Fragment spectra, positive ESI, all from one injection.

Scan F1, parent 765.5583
357.2784  100 <C24H37O2+>
355.2630  78 <C24H35O2+>
356.2662  23
309.2563  23 <C23H33+>
358.2824  22
373.2745  21
729.5388  18 <C48H73O5+ (loss of 2 H2O)>
337.2507  17 <C24H33O+>
730.5481  11 <C48H74O5+•>
339.2669  8 <C24H35O+>
215.1794  7 <C16H23+>
245.1534  7 <C16H21O2+>
310.2599  7
374.2766  6
247.1680  5 <C16H23O2+>
221.1554  5
319.2403  3
321.2582  3
147.1157  3
338.2542  3
161.1328  3
261.1824  3
243.2083  3
731.5446  2
201.1622  2
229.1918  2
195.1361  2
184.0728  2
Assignment: Ion formula probably C48H77O7+. Class: Steroids and steroid derivatives. This scan alone may not settle the call. (p = 0.76). Observed at 635 s.
Ranked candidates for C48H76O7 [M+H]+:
CC(CCC(=O)OC1CCC2(C)C(CCC3C2CC(O)C2(C)C(C(C)CCC(=O)O)CCC32)C1)C1CCC2C3CCC4CC(O)CCC4(C)C3CC(=O)C12C: 11%
CC(CCC(=O)OC1CCC2(C)C(C1)CC(O)C1C2CCC2(C)C(C(C)CCC(=O)O)CCC12)C1CCC2C3C(=O)CC4CC(O)CCC4(C)C3CCC12C: 6%
something else: 83%

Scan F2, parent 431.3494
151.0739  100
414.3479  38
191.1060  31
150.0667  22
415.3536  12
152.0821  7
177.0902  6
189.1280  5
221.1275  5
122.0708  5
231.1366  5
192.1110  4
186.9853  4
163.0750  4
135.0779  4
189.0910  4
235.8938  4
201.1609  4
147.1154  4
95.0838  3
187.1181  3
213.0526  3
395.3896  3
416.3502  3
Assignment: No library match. Formula candidates: C28H47O3+ (score 0.82, explains 67%). If C28H47O3+: fragments: 231.1366 C15H19O2+, 191.1060 C12H15O2+, 177.0902 C11H13O2+, 151.0739 C9H11O2+. Observed at 638 s.

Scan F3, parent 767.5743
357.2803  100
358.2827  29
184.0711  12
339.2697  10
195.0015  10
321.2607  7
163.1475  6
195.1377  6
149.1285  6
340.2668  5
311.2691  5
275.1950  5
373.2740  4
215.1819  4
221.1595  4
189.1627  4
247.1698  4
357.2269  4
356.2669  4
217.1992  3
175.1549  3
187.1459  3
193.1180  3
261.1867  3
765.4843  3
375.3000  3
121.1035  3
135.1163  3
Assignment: Composition C48H79O7+; not identified further. This scan alone may not settle the call. Observed at 657 s.

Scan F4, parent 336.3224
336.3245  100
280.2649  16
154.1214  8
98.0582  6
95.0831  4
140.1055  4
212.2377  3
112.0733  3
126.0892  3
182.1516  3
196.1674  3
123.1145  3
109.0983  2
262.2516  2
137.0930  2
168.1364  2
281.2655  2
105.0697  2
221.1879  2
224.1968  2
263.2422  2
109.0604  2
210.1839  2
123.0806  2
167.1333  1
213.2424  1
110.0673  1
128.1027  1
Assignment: Composition C22H42NO+; not identified further. This scan alone may not settle the call. Observed at 685 s.

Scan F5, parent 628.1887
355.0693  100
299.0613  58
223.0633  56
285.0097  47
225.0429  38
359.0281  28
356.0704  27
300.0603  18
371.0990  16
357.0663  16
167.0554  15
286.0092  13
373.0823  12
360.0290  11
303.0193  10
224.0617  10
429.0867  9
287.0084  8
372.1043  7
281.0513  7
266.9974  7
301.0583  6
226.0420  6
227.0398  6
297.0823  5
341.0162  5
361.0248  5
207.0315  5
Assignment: Reads as siloxane background ion. (p = 0.95). Observed at 686 s.

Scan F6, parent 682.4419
203.1793  100 <C15H23+>
405.3499  95 <C30H45+>
189.1619  75
527.3868  69 <C37H51O2+>
201.1629  50 <C15H21+>
423.3625  40 <C30H47O+>
215.1794  36 <C16H23+>
187.1470  33 <C14H19+>
138.0553  31 <C7H8NO2+>
109.0992  29
175.1488  26
95.0841  24
528.3905  24
147.1143  22
133.0988  21
123.1161  19 <C9H15+>
213.1615  19
217.1933  19 <C16H25+>
191.1804  19
297.2581  18
120.0438  18 <C7H6NO+>
267.2094  18 <C20H27+>
406.3543  18
149.1336  18
107.0847  18 <C8H11+>
161.1302  18
204.1821  17
163.1441  17
Assignment: Tentatively 7-Epizucchini factor A, CC1(COC(=O)c2ccccc2)CCC2(C)CCC3(C)C4=C(CCC3(C)C2C1)C1(C)CCC(OC(=O)c2ccc(N)cc2)C(C)(C)C1CC4O or a related isomer (C44H59NO5, [M+H]+). (p = 0.51). Observed at 687 s.
Ranked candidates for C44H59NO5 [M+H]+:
7-Epizucchini factor A, CC1(COC(=O)c2ccccc2)CCC2(C)CCC3(C)C4=C(CCC3(C)C2C1)C1(C)CCC(OC(=O)c2ccc(N)cc2)C(C)(C)C1CC4O: 27%
something else: 73%

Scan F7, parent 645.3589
282.2789  100 <C18H36NO+>
283.2848  25
286.0269  15
320.0540  10
348.0852  10
318.0519  9 <C16H13ClNO4+>
288.0213  9
364.0945  8 <C18H19ClNO5+>
645.3610  7 <C36H54ClN2O6+ precursor>
346.0832  6
365.0777  5 <C18H18ClO6+>
282.2384  4
287.0309  4
337.2544  4
323.3259  3
181.1004  3
Assignment: C36H54ClN2O6+; most likely C36H53ClN2O6 as [M+H]+. No structure assigned. (p = 0.84). Observed at 707 s.
Ranked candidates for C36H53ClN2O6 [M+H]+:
CCCCCCCCCCCCCCCC(=O)NCCOCc1nc(C)c(C(=O)OC)c(-c2ccccc2Cl)c1C(=O)OCC (in silico): 23%
something else: 77%

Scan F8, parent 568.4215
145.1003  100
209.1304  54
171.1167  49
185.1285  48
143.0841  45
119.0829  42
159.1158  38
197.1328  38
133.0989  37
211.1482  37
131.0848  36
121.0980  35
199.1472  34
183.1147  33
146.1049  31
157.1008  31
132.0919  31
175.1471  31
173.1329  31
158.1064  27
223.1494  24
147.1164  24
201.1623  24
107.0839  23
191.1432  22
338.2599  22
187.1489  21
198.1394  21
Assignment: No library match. Formula: undetermined. Fragments with one fitting formula: 171.1167 C13H15+, 159.1158 C12H15+, 157.1008 C12H13+, 147.1164 C11H15+, 145.1003 C11H13+, 131.0848 C10H11+. Observed at 711 s.

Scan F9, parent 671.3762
308.2939  100 <C20H38NO+>
309.2981  24
286.0267  19
364.0953  18
318.0542  15
671.3803  15 <C38H56ClN2O6+ precursor>
184.0708  13
346.0826  12 <C18H17ClNO4+>
310.3034  7
320.0518  6
288.0258  6 <C11H11ClNO6+>
287.0302  4
289.0282  3
319.0549  3
407.1377  3
348.0871  2
369.2457  2
235.0865  2
Assignment: Ion formula probably C38H56ClN2O6+. (p = 0.57). Observed at 719 s.
Ranked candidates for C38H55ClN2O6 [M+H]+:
CCCCCCCCC=CCCCCCCCC(=O)NCCOCc1nc(C)c(C(=O)OC)c(-c2ccccc2Cl)c1C(=O)OCC (in silico): 21%
something else: 79%

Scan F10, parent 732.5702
414.3005  100 <C26H40NO3+>
415.3018  31
339.2680  30 <C24H35O+>
215.1788  17 <C16H23+>
321.2597  15
158.0797  13 <C7H12NO3+>
184.0695  8
340.2704  8
149.1304  8
211.1520  8
229.1587  7 <C16H21O+>
135.1150  7
201.1625  6 <C15H21+>
278.1746  6 <C16H24NO3+>
304.1881  6 <C18H26NO3+>
229.1931  6 <C17H25+>
109.1000  5 <C8H13+>
203.1425  5 <C14H19O+>
265.2544  5
161.1326  5 <C12H17+>
159.1164  5 <C12H15+>
227.1787  4 <C17H23+>
416.3078  4
243.2150  4
175.1488  4
134.9787  4
216.1830  3
252.1609  3
Assignment: C44H78NO7+; most likely C44H77NO7 as [M+H]+. No structure assigned. (p = 0.86). Observed at 721 s.
Ranked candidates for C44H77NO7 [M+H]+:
CCCCCCC(O)CCCCCCCCCCC(=O)OC1CCC2(C)C(CCC3C2CC(O)C2(C)C(C(C)CCC(=O)NCC(=O)O)CCC32)C1 (in silico): 16%
something else: 84%

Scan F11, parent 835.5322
575.5018  100 <C37H67O4+>
576.5056  31
833.6285  15
184.0746  10
263.2334  8
313.2747  7
184.0606  7
577.5109  6
165.0887  5
239.2347  5
137.1317  5 <C10H17+>
97.0991  5
95.0816  5
337.2854  4 <C18H42O3P+>
85.0922  4
149.1346  4
453.3149  4 <C33H41O+>
451.2234  4
89.0581  4
121.0990  4
196.0596  4
Assignment: Likely the lipid PI 34:2 (C43H79O13P, [M+H]+). This ion alone may not settle the call. (p = 0.76). Observed at 724 s.

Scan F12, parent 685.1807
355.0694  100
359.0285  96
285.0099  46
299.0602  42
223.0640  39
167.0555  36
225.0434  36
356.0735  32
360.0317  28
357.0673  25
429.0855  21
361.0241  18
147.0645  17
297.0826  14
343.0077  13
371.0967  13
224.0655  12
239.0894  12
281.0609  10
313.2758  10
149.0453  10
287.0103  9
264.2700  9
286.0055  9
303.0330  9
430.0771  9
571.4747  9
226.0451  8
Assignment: Reads as siloxane background ion. (p = 0.95). Observed at 756 s.

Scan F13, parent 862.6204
264.2672  100 <C18H34N+>
520.5079  43 <C34H66NO2+>
265.2709  27
521.5134  19
252.2681  18 <C17H34N+>
282.2824  13
844.6037  10
502.5009  9
253.2697  5
283.2829  4
490.4963  4 <C33H64NO+>
503.5024  4
522.5265  4
266.2788  4
93.0683  3
859.5220  3
283.0240  3
504.4937  3
97.0313  3
256.2644  3
294.1185  2
284.0272  2
247.2413  2
253.1025  2
845.6231  2
Assignment: Ion formula probably C46H88NO13+. This spectrum alone may not be enough to confirm it. (p = 0.65). Observed at 757 s.

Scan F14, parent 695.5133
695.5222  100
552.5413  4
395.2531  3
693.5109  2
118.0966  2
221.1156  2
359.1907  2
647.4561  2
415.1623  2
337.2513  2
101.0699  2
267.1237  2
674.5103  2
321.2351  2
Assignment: Composition C42H72NaO6+; not identified further. This ion alone may not settle the call. Observed at 764 s.

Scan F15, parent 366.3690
284.2942  100 <C18H38NO+ (loss of C6H10)>
285.2947  22
366.3722  14 <C24H48NO+ precursor>
236.8825  5
102.0896  5
184.0711  4
130.1183  4
215.0763  4
139.1107  4
Assignment: Composition C24H48NO+; not identified further. This scan alone may not settle the call. (p = 0.96). Observed at 771 s.
Ranked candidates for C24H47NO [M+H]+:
N-cyclohexyloctadecanamide, CCCCCCCCCCCCCCCCCC(=O)NC1CCCCC1: 20%
N-(3-ethylcyclobutyl)octadecanamide, CCCCCCCCCCCCCCCCCC(=O)NC1CC(CC)C1: 3%
N-cyclohexyl-7-ethyl-2-pentylundecanamide, CCCCCC(CCCCC(CC)CCCC)C(=O)NC1CCCCC1: 3%
something else: 74%

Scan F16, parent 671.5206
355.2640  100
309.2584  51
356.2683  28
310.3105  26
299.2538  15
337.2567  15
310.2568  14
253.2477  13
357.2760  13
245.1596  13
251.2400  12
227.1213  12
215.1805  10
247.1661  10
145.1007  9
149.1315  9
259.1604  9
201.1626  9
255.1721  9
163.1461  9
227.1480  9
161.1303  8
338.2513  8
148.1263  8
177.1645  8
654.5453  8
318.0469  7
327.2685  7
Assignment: C42H71O6+; most likely C42H70O6 as [M+H]+. No structure assigned. Observed at 772 s.

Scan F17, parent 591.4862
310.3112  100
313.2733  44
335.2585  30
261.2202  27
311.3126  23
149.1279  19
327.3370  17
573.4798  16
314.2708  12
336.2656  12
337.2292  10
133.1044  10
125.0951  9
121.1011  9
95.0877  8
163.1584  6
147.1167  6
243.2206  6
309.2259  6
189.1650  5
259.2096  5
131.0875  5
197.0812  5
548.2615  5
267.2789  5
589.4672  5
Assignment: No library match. Formula: undetermined. Fragments with one fitting formula: 149.1279 C6H17N2O2+, 147.1167 C11H15+, 121.1011 C9H13+. Observed at 778 s.

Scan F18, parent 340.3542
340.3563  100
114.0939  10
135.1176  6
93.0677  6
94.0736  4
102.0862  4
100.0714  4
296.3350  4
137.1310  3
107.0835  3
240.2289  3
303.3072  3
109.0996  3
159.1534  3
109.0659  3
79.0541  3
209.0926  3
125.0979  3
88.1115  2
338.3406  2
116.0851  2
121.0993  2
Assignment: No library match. Formula: undetermined. Fragments with one fitting formula: 88.1115 C5H14N+, 79.0541 C6H7+. Observed at 787 s.

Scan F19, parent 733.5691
357.2787  100 <C24H37O2+>
359.2935  32 <C24H39O2+>
358.2824  26
339.2654  14 <C24H35O+>
135.1139  13
195.1365  13 <C12H19O2+>
181.1201  9
360.2979  9
163.1472  8 <C12H19+>
209.1556  8
149.1304  8
249.1818  7
221.1526  7 <C14H21O2+>
247.1671  7 <C16H23O2+>
263.1989  7 <C17H27O2+>
175.1454  7
177.1620  6
275.1972  6
229.1947  6 <C17H25+>
161.1348  5
201.1646  5
323.2726  5 <C24H35+>
341.2833  4 <C24H37O+>
215.1755  4
147.1169  4 <C11H15+>
321.2569  4 <C24H33+>
235.1679  4
177.1295  3
Assignment: Ion formula probably C48H77O5+. (p = 0.69). Observed at 799 s.
Ranked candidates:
CCC=CCC=CCC=CCC=CCC=CCCCCCCCC(=O)OC1CCC2(C)C(CCC3C2CC(O)C2(C)C(C(C)CCC(=O)O)CCC32)C1 as [M+H]+: 9%
CC(CCC(=O)O)C1CCC2C3CCC4CC(OC(=O)CCC(C)C5CCC6C7CCC8CC(O)CCC8(C)C7CC(O)C56C)CCC4(C)C3CCC12C as [M+H-H2O]+: 8%
CC(CCC(=O)OC1CCC2(C)C(C1)CC(O)C1C2CCC2(C)C(C(C)CCC(=O)O)CCC12)C1CCC2C3C(O)CC4CCCCC4(C)C3CCC12C as [M+H-H2O]+: 5%
CC(CCC(=O)OC1CCC2(C)C(CCC3C2CC(O)C2(C)C(C(C)CCC(=O)O)CCC32)C1)C1CCC2C3CCC4CC(O)CCC4(C)C3CCC12C as [M+H-H2O]+: 5%
CC(CCC(=O)OC1CCC2(C)C(C1)CC(O)C1C2CCC2(C)C(C(C)CCC(=O)O)CCC12)C1CCC2C3CCC4CC(O)CCC4(C)C3CCC12C as [M+H-H2O]+ (in silico): 4%
something else: 69%

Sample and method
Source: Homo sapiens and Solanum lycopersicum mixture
Mass spectrometer: maXis
Extract: 70/30 methanol/water, SPE Oasis HLB
Serum percent: 50
Material: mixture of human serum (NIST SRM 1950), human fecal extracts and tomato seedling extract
Study: Gradient benchmark dataset for ordination methods (q-TOF data only)
MassIVE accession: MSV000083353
